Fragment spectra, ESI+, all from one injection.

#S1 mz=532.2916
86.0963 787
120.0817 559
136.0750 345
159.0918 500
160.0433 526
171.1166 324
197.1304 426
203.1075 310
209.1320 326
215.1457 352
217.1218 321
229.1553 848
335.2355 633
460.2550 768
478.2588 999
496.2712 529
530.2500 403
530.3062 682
Mass differences fit 2 H2O to 496.2712, 3 H2O to 478.2588. Small ions: 86.0963 C5H12N+. Possible markers: 86.0963 (leucine or isoleucine immonium). No formula scored well. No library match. Elutes at 203 s.

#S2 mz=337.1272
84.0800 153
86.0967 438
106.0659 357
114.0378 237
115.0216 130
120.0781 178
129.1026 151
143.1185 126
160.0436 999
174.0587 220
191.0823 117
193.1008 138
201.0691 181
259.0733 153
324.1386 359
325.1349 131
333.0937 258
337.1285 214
Small ions: 86.0967 C5H12N+, 84.0800 C5H10N+. Possible markers: 86.0967 (leucine or isoleucine immonium), 84.0800 (lysine or pipecolate immonium). No formula scored well. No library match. Elutes at 204 s.

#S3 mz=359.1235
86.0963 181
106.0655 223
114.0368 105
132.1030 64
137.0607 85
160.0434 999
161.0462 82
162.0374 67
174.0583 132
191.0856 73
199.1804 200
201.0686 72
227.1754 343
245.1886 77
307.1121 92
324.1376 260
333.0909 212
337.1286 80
Small ions: 106.0655 C7H8N+, 86.0963 C5H12N+. Possible markers: 86.0963 (leucine or isoleucine immonium). No formula scored well. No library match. Elutes at 202 s.

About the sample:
Source: Mus musculus
Mass spectrometer: maXis
Study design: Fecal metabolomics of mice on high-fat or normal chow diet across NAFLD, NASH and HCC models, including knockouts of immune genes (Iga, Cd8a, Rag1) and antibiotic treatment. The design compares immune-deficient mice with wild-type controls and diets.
Sample metadata: method: reverse phase C18, ESI positive, maXis Impact HD; strain: C57Bl/6; treatment: high-fat diet; antibiotics: ampicillin, vancomycin, neomycin, metronidazole; genotype: Cd8a knockout; material: feces; extract: ethanol-water (9:1); time: 11 months; health: NASH, obesity, HCC,CD8KO, ABX
Dataset: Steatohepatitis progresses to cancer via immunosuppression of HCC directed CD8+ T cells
